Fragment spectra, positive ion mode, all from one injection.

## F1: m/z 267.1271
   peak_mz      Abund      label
   70.0655          4
   72.0811          3
   81.0449          9  C4H5N2+
   84.0809         11  C5H10N+
   86.0965          4  C5H12N+
  110.0714          3
  120.0446         10  C7H6NO+
  120.0810         25  C8H10N+
  122.0715         51  C6H8N3+
  123.0749         11
  123.0792         63 C6H9N3+•
  124.0872        100 C6H10N3+
  125.0905          7
  130.0866          4
  144.0480          7 C6H10NOS+
  145.0560         13
  146.0438          5
  150.0776          5
  151.0980         40 C7H11N4+
  152.0569          3
  152.1012          3
  153.0409         25
  155.0429         11
  162.0914          6 C10H12NO+
  223.1078          6
  238.1009         14 C11H16N3OS+ (loss of CH3N)
  251.1028          7
  267.1273         75 C12H19N4OS+ (precursor)
-> Ion formula probably C12H19N4OS+. Estimated probability 0.67. RT 0.5 min.

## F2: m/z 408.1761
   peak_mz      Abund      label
   70.0655        100   C4H8N+
   71.0688          4
   72.0811          9  C4H10N+
   84.0445         10  C4H6NO+
   84.0808         17  C5H10N+
   86.0964         26  C5H12N+
   88.0394          5 C3H6NO2+
  102.0549          6 C4H8NO2+
  119.0493          4
  120.0810         17  C8H10N+
  128.9604          3
  129.1024          7 C6H13N2O+
  130.0866          7 C6H12NO2+
  136.0761         55 C8H10NO+
  137.0798          6
  147.0450          4
  155.1180          4 C8H15N2O+
  165.0547         19  C9H9O3+
  177.1150          4
  181.0973         36 C9H13N2O2+
  182.0815         33 C9H12NO3+
  183.0853          5
  209.0923         17 C10H13N2O3+
  234.1240          4
  245.1133          9 C10H17N2O5+
  249.1601          4
  322.1875          4
  408.1793          4 C19H26N3O7+ (precursor)
-> [M+H]+ of C19H25N3O7; a weak lead is Glu-Pro-Tyr, NC(CCC(=O)O)C(=O)N1CCCC1C(=O)NC(Cc1ccc(O)cc1)C(=O)O or something close to it. Estimated probability 0.64. RT 0.9 min.
Candidates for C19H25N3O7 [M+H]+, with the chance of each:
  Glu-Pro-Tyr, NC(CCC(=O)O)C(=O)N1CCCC1C(=O)NC(Cc1ccc(O)cc1)C(=O)O 0.64
  something else 0.36

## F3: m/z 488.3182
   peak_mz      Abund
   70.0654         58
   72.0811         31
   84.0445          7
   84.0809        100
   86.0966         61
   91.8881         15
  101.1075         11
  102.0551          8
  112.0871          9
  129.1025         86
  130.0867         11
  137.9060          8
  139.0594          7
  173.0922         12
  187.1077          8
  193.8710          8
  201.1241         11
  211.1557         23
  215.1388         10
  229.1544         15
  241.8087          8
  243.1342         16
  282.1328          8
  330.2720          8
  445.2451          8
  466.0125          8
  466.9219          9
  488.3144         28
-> Small ions: 173.0922 C7H13N2O3+, 130.0867 C6H12NO2+, 129.1025 C6H13N2O+, 112.0871 C5H10N3+, 102.0551 C4H8NO2+, 101.1075 C5H13N2+, 86.0966 C5H12N+, 84.0809 C5H10N+, 84.0445 C4H6NO+, 72.0811 C4H10N+, 70.0654 C4H8N+. No formula scored well. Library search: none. RT 1.9 min.

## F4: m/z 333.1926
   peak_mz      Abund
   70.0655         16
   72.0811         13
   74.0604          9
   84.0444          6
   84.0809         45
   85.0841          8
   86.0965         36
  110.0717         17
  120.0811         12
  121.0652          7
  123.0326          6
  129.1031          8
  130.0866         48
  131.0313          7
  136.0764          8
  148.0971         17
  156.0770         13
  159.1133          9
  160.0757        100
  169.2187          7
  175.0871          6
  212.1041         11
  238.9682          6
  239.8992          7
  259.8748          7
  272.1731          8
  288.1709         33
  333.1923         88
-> Losses from the precursor: CH3NO to 288.1709. Small ions: 159.1133 C7H15N2O2+, 156.0770 C6H10N3O2+, 148.0971 C6H14NO3+, 136.0764 C8H10NO+, 130.0866 C6H12NO2+, 121.0652 C8H9O+, 120.0811 C8H10N+, 110.0717 C5H8N3+, 86.0965 C5H12N+, 84.0809 C5H10N+, 84.0444 C4H6NO+, 74.0604 C3H8NO+, 72.0811 C4H10N+, 70.0655 C4H8N+. Candidate ion formulas, none certain: C17H25N4O3+ 0.32. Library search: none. RT 1.4 min.

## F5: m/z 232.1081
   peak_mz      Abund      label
   55.0547          5    C4H7+
   56.0500          2
   70.0654          1
   72.0811        100  C4H10N+
   73.0844          6
   74.0603         18  C3H8NO+
   76.0396          5 C2H6NO2+
   84.0446          1
   84.0807          2
   86.0602          1
   86.0966         16
   87.0443          1
   91.8886          1
  116.0710          1
  117.0740          1
  129.1026          1
  130.0502          1
  130.0654          6   C9H8N+
  132.1023         12
  170.0817          1
  185.1657          1
  186.0921          3
  187.0081          1
  187.1445          6
  208.9553          3
  210.0248          2
  214.1077          2
  232.1080          9 C12H14N3O2+ (precursor)
-> Ion formula probably C12H14N3O2+. Estimated probability 0.84. RT 1.3 min.

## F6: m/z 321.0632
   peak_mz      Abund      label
   65.0843          2
   70.0657          7   C4H8N+
   72.0812         10  C4H10N+
   78.9248          2
   84.0810         12  C5H10N+
   86.0967          8  C5H12N+
   91.8891          3
  110.0715          3
  116.0708          2
  129.1026          5
  130.0866          3
  136.0764          3
  139.1842          2
  159.0279        100 C5H4N4NaO+
  160.0251          3
  160.0312          5
  171.0083          2
  188.0709          3
  270.8964          3
  321.0636          8 C11H14N4NaO4S+ (precursor)
-> [M+Na]+ of C11H14N4O4S; a weak lead is 5'-Methylthioinosine, CSCC1OC(n2cnc3c(=O)[nH]cnc32)C(O)C1O or something close to it. Estimated probability 0.56. RT 1.5 min.
Candidates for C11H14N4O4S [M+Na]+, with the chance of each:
  5'-Methylthioinosine, CSCC1OC(n2cnc3c(=O)[nH]cnc32)C(O)C1O 0.24
  CC1(n2cnc3c(=O)[nH]cnc32)OC(CO)C(O)C1S 0.06
  something else 0.70

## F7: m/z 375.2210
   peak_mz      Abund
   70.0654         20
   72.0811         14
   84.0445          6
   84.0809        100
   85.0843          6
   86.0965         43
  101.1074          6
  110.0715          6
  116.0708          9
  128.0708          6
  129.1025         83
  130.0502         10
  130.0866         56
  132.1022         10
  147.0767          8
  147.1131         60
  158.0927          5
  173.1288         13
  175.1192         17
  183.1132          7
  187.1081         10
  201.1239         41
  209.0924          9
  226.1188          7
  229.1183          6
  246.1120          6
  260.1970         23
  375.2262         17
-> Small ions: 173.1288 C8H17N2O2+, 158.0927 C6H12N3O2+, 147.1131 C6H15N2O2+, 147.0767 C5H11N2O3+, 132.1022 C6H14NO2+, 130.0866 C6H12NO2+, 130.0502 C5H8NO3+, 129.1025 C6H13N2O+, 128.0708 C6H10NO2+, 116.0708 C5H10NO2+, 110.0715 C5H8N3+, 101.1074 C5H13N2+, 86.0965 C5H12N+, 84.0809 C5H10N+, 84.0445 C4H6NO+, 72.0811 C4H10N+, 70.0654 C4H8N+. No formula scored well. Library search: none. RT 0.3 min.

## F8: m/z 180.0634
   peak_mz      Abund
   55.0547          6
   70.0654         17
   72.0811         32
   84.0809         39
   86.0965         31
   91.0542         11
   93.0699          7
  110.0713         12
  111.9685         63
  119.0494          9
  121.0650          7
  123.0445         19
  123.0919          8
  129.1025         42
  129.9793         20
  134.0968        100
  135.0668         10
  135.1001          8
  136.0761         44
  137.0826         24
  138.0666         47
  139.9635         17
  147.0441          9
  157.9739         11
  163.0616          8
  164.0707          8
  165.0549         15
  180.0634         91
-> Composition C7H11NNaO3+; not identified further. Another ion of the same compound would help confirm this. RT 0.6 min.

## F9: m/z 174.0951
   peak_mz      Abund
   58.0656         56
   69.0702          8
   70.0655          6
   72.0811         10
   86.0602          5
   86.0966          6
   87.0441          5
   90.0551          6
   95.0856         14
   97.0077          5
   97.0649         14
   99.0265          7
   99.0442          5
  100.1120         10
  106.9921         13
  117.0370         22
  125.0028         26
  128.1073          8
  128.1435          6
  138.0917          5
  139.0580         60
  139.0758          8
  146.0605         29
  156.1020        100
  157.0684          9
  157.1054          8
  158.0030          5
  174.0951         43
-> Losses from the precursor: H2O + NH3 to 139.0580. Small ions: 128.1073 C7H14NO+, 100.1120 C6H14N+, 97.0649 C6H9O+, 95.0856 C7H11+, 86.0966 C5H12N+, 86.0602 C4H8NO+, 72.0811 C4H10N+, 70.0655 C4H8N+, 69.0702 C5H9+, 58.0656 C3H8N+. No formula scored well. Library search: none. RT 1.5 min.

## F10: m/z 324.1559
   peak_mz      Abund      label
   56.0500          6   C3H6N+
   60.0448          8  C2H6NO+
   70.0654         28   C4H8N+
   72.0811         11  C4H10N+
   74.0603         69  C3H8NO+
   84.0447         11  C4H6NO+
   84.0809         20  C5H10N+
   86.0965         17  C5H12N+
  113.0712          9 C5H9N2O+
  116.0706          9 C5H10NO2+
  120.0811         90  C8H10N+
  129.1024          9 C6H13N2O+
  130.0866          8 C6H12NO2+
  131.0818         44 C5H11N2O2+
  159.0765         51 C6H11N2O3+
  166.0865        100 C9H12NO2+
  167.0896         12
  177.1022         28 C10H13N2O+
  223.1078         28 C11H15N2O3+
  232.0291         16
  233.0364         41
  236.0919          9 C12H14NO4+ (loss of C3H8N2O)
  246.0446         19
  253.8052          6
  260.0236         20
  261.0325         27
  295.0198         10
  308.0275         48
-> [M+H]+ of C15H21N3O5; probably Thr-Gly-Phe, CC(O)C(N)C(=O)NCC(=O)NC(Cc1ccccc1)C(=O)O or a near isomer. Estimated probability 0.72. RT 1.5 min.
Candidates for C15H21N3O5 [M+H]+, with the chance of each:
  Thr-Gly-Phe, CC(O)C(N)C(=O)NCC(=O)NC(Cc1ccccc1)C(=O)O 0.72
  something else 0.28

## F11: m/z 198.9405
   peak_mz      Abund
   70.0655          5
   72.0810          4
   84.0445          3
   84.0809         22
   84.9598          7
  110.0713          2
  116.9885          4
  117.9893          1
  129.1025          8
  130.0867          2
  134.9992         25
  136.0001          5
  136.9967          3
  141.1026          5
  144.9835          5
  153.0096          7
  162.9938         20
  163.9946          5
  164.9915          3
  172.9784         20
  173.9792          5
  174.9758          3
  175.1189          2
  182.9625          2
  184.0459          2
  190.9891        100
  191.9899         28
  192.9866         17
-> No formula scored well. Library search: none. RT 0.2 min.

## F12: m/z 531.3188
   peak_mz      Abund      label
   62.0441          3
   72.9684          2
   86.0965          6  C5H12N+
  100.0757          4 C5H10NO+
  111.0216          3
  114.8681          3
  123.0442          5 C7H7O2+ (*Cc1ccc(O)c(O)c1)
  143.0708          7 C7H11O3+
  149.0565          2
  165.0544          7 C9H9O3+ (*C(=O)CCc1ccc(O)c(O)c1)
  222.1125        100 C12H16NO3+ (*CCCNC(=O)CCc1ccc(O)c(O)c1)
  223.1158         10
  293.1858         59 C16H25N2O3+ (*CCCCNCCCNC(=O)CCc1ccc(O)c(O)c1)
  294.1891          8
  468.8641          3
  479.3898          3
  531.3196          4 C28H43N4O6+ (precursor)
-> [M+H]+ of C28H42N4O6, probably Kukoamine A, O=C(CCc1ccc(O)c(O)c1)NCCCNCCCCNCCCNC(=O)CCc1ccc(O)c(O)c1. Class: Phenols. Estimated probability 0.79. RT 1.6 min.
Candidates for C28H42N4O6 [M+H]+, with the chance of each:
  Kukoamine A, O=C(CCc1ccc(O)c(O)c1)NCCCNCCCCNCCCNC(=O)CCc1ccc(O)c(O)c1 0.79
  Kukoamine B, NCCCN(CCCCNCCCNC(=O)CCc1ccc(O)c(O)c1)C(=O)CCc1ccc(O)c(O)c1 0.14
  something else 0.07

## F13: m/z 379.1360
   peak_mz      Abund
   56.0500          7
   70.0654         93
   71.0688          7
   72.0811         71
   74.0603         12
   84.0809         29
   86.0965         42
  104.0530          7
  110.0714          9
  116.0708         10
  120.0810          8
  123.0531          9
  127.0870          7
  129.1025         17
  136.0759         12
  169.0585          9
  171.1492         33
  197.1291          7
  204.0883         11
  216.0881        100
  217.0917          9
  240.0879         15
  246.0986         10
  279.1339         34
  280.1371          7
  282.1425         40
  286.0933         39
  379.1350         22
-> Small ions: 171.1492 C9H19N2O+, 136.0759 C8H10NO+, 129.1025 C6H13N2O+, 127.0870 C6H11N2O+, 120.0810 C8H10N+, 116.0708 C5H10NO2+, 110.0714 C5H8N3+, 86.0965 C5H12N+, 84.0809 C5H10N+, 74.0603 C3H8NO+, 72.0811 C4H10N+, 70.0654 C4H8N+, 56.0500 C3H6N+. Candidate ion formulas, none certain: C15H19N6O6+ 0.20; C15H27N2O5S2+ 0.11. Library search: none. RT 2.0 min.

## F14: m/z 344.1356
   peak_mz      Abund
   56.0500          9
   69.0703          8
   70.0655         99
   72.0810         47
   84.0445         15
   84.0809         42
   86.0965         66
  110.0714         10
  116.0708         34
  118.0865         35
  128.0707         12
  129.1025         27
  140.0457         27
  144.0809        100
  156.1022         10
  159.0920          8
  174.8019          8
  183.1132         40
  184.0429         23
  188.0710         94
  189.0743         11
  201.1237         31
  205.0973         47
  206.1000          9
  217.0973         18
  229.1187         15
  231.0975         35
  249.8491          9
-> Small ions: 159.0920 C10H11N2+, 156.1022 C8H14NO2+, 144.0809 C10H10N+, 140.0457 C5H6N3O2+, 129.1025 C6H13N2O+, 128.0707 C6H10NO2+, 118.0865 C5H12NO2+, 116.0708 C5H10NO2+, 110.0714 C5H8N3+, 86.0965 C5H12N+, 84.0809 C5H10N+, 84.0445 C4H6NO+, 72.0810 C4H10N+, 70.0655 C4H8N+, 69.0703 C5H9+, 56.0500 C3H6N+. Candidate ion formulas, none certain: C16H18N5O4+ 0.31. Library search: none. RT 0.9 min.

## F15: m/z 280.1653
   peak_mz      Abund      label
   70.0654         26   C4H8N+
   72.0811         18  C4H10N+
   84.0809         61  C5H10N+
   86.0965         47  C5H12N+
   87.0555         12 C3H7N2O+
  109.0762         14  C6H9N2+
  110.0714         36  C5H8N3+
  120.0810         67  C8H10N+
  123.0792         26 C6H9N3+•
  124.0873         19 C6H10N3+
  130.0867         26 C6H12NO2+
  133.0764         61  C8H9N2+
  135.0921         10 C8H11N2+
  136.0622         14
  136.0764         12 C8H10NO+
  149.0235         12  C8H5O3+
  150.1282         15 C10H16N+
  162.0413         12
  166.0866         33 C9H12NO2+
  175.0867         14 C10H11N2O+
  175.1231         15 C11H15N2+
  192.1497          9 C11H18N3+ (loss of C3H4O3)
  193.1344         11 C11H17N2O+ (loss of C3H5NO2)
  200.0710         15
  224.1393          9 C11H18N3O2+ (loss of C3H4O)
  238.1551          9 C12H20N3O2+ (loss of C2H2O)
  262.1189         21
  280.1657        100 C14H22N3O3+ (precursor)
-> Ion formula probably C14H22N3O3+. A better scan would help confirm this. Estimated probability 0.90. RT 1.0 min.

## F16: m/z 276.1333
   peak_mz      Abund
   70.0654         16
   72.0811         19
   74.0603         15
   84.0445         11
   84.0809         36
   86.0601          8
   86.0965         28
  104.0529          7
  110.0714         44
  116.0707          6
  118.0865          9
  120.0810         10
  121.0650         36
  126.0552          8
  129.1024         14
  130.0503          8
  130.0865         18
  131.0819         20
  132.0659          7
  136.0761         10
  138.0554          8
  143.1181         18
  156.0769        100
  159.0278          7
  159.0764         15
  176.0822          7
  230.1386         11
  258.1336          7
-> Small ions: 159.0764 C6H11N2O3+, 156.0769 C6H10N3O2+, 143.1181 C7H15N2O+, 138.0554 C7H8NO2+, 136.0761 C8H10NO+, 132.0659 C5H10NO3+, 131.0819 C5H11N2O2+, 130.0865 C6H12NO2+, 130.0503 C5H8NO3+, 129.1024 C6H13N2O+, 126.0552 C6H8NO2+, 121.0650 C8H9O+, 120.0810 C8H10N+, 118.0865 C5H12NO2+, 116.0707 C5H10NO2+, 110.0714 C5H8N3+, 86.0965 C5H12N+, 86.0601 C4H8NO+, 84.0809 C5H10N+, 84.0445 C4H6NO+, 74.0603 C3H8NO+, 72.0811 C4H10N+, 70.0654 C4H8N+. No formula scored well. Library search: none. RT 0.4 min.

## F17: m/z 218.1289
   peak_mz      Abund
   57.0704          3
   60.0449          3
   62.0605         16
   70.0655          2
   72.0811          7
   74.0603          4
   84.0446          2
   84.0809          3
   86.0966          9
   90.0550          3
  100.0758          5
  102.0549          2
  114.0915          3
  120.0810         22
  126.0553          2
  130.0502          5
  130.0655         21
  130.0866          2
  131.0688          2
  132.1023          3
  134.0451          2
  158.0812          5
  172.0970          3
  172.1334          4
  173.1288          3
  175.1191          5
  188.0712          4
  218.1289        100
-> Candidate ion formulas, none certain: C12H16N3O+ 0.65. If right, neutral C12H15N3O, [M+H]+. Under C12H16N3O+: peaks explained: 130.0655 C9H8N+, 120.0810 C8H10N+, 114.0915 C6H12NO+, 100.0758 C5H10NO+, 86.0966 C5H12N+, 84.0809 C5H10N+, 84.0446 C4H6NO+, 74.0603 C3H8NO+, 72.0811 C4H10N+, 70.0655 C4H8N+, 62.0605 C2H8NO+, 60.0449 C2H6NO+, 57.0704 C4H9+. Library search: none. RT 1.1 min.

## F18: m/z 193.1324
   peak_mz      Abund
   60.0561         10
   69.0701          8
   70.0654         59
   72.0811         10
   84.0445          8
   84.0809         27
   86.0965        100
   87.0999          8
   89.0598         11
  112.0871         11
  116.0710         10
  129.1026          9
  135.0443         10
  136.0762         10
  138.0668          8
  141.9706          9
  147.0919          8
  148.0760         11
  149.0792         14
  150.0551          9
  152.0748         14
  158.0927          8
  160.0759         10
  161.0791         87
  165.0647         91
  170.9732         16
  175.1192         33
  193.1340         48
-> Losses from the precursor: C2H7N to 148.0760. Small ions: 147.0919 C9H11N2+, 136.0762 C8H10NO+, 129.1026 C6H13N2O+, 86.0965 C5H12N+, 84.0809 C5H10N+, 84.0445 C4H6NO+, 72.0811 C4H10N+, 70.0654 C4H8N+, 69.0701 C5H9+. No formula scored well. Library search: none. RT 0.5 min.

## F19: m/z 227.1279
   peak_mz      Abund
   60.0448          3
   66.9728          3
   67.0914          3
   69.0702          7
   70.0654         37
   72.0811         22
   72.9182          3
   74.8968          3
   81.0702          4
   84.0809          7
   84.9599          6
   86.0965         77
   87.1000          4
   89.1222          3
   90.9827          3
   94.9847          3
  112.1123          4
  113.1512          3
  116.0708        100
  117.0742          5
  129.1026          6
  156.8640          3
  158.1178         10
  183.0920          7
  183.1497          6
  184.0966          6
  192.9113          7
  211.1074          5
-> Small ions: 158.1178 C8H16NO2+, 86.0965 C5H12N+, 84.0809 C5H10N+, 72.0811 C4H10N+, 70.0654 C4H8N+, 69.0702 C5H9+. No formula scored well. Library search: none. RT 1.5 min.
